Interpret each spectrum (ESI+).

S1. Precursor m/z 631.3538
+++ (30-100%) | 89.0586 [C4H9O2+],87.0438 [C4H7O2+],133.0833,99.0421,155.0669
++ (10-30%) | 69.0354,83.0489 [C5H7O+],111.0404,55.0537 [C4H7+],59.0498 [C3H7O+]
+ (0-10%) | 137.0623,73.0674,480.2242,81.0331,87.1097,83.0764
What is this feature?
C28H55O15+; most likely C28H54O15 as [M+H]+. No structure assigned. (p = 0.84). Retention time: 676 s.
Structure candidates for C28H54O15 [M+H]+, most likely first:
  17% OCCOCCOCCOCCOCCOCCOC1COC2C(OCCOCCOCCOCCOCCO)COC12 (in silico)
  83% none of these

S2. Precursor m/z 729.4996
+++ (30-100%) | 227.2005 [C14H27O2+]
++ (10-30%) | 89.0593 [C4H9O2+],228.1974
+ (0-10%) | 133.0840,55.0508,57.0702 [C4H9+],83.0894
Best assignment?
Ion formula probably C36H73O14+. (p = 0.82). Retention time: 1553 s.

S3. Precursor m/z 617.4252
+++ (30-100%) | 89.0602 [C4H9O2+],71.0832,85.1008 [C6H13+],133.0771,121.0641 [C8H9O+]
++ (10-30%) | 57.0713 [C4H9+],247.2067 [C17H27O+],205.1527,165.0875
+ (0-10%) | 118.0705,151.1461,159.1140,164.8417,158.8612,133.1685,118.0945
What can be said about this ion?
Likely Nonoxynol-9, CCCCCCCCCc1ccc(OCCOCCOCCOCCOCCOCCOCCOCCOCCO)cc1 or a close isomer (C33H60O10, [M+H]+). (p = 0.83). Retention time: 1564 s.
Structure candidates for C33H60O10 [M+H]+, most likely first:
  42% Nonoxynol-9, CCCCCCCCCc1ccc(OCCOCCOCCOCCOCCOCCOCCOCCOCCO)cc1
  58% none of these

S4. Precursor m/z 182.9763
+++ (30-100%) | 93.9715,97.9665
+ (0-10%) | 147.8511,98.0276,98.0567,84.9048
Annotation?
Likely inorganic or metal-containing ion. (p = 0.65). Retention time: 2169 s.

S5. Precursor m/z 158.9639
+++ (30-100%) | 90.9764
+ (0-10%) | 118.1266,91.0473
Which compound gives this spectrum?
Likely inorganic or metal-containing ion. (p = 0.65). Retention time: 2030 s.

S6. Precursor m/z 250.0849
+++ (30-100%) | 105.0341 [C7H5O+],204.0831
++ (10-30%) | 232.0742 [C16H10NO+ loss of H2O],151.0450,179.0778,225.8069
+ (0-10%) | 177.2140,182.0934,105.0874,105.1285,204.1527
What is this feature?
Ion formula probably C16H12NO2+. (p = 0.69). Retention time: 1624 s.
Structure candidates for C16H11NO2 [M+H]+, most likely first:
  10% 2-Cyano-3,3-diphenylacrylic acid, N#CC(C(=O)O)=C(c1ccccc1)c1ccccc1
  3% Benzoxiquine, O=C(Oc1cccc2cccnc12)c1ccccc1
  87% none of these

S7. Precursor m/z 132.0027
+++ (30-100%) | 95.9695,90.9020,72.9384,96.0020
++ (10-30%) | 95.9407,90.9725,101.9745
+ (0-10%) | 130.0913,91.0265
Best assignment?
Likely inorganic or metal-containing ion. (p = 0.65). Retention time: 418 s.

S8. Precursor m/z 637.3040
+++ (30-100%) | 337.0244,393.0918,525.1828 [C25H35O8P2+],581.2455 [C29H43O8P2+ loss of C4H8]
++ (10-30%) | 57.0696 [C4H9+],449.1503 [C19H31O8P2+],141.0656
+ (0-10%) | 525.4109,337.8301,132.0953,469.1227,582.1988,83.0494 [C5H7O+],584.9764,338.1233,582.2421,163.0102,582.1387
What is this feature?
[M+H]+ of C33H50O8P2; best candidate, uncertain: CC(C)(C)c1ccc(OP2(=O)OCC3(CO2)COP(=O)(Oc2ccc(C(C)(C)C)cc2C(C)(C)C)OC3)c(C(C)(C)C)c1. (p = 0.61). Retention time: 1637 s.
Structure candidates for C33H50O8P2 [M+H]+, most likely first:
  61% CC(C)(C)c1ccc(OP2(=O)OCC3(CO2)COP(=O)(Oc2ccc(C(C)(C)C)cc2C(C)(C)C)OC3)c(C(C)(C)C)c1
  39% none of these

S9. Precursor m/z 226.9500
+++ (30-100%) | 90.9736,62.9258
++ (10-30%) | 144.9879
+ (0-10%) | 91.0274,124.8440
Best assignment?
Likely inorganic or metal-containing ion. (p = 0.65). Retention time: 2029 s.

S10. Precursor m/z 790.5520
+++ (30-100%) | 227.1990 [C14H27O2+]
++ (10-30%) | 89.0596 [C4H9O2+]
+ (0-10%) | 69.0347 [C4H5O+],228.1974 [C13H26NO2+],133.0833,71.0845,693.4771
Annotation?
[M+NH4]+ of C38H76O15; a weak lead is CCCCCCCCCCCC(=O)OCCOCCOCCOCCOCCOCCOCCOCCOCCOCCOCCOCCOCCO or something close to it. (p = 0.60). Retention time: 1552 s.
Structure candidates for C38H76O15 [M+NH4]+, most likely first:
  60% CCCCCCCCCCCC(=O)OCCOCCOCCOCCOCCOCCOCCOCCOCCOCCOCCOCCOCCO
  40% none of these

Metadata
Organism or sample type: Homo sapiens
Mass spectrometer: 6530A Q-TOF LC/MS
Sample metadata: extract: water:ethanol 50:50 swab; material: skin swab; treatment: white petrolatum applied for 7 days
Data set: Skin exposed to white petrolatum
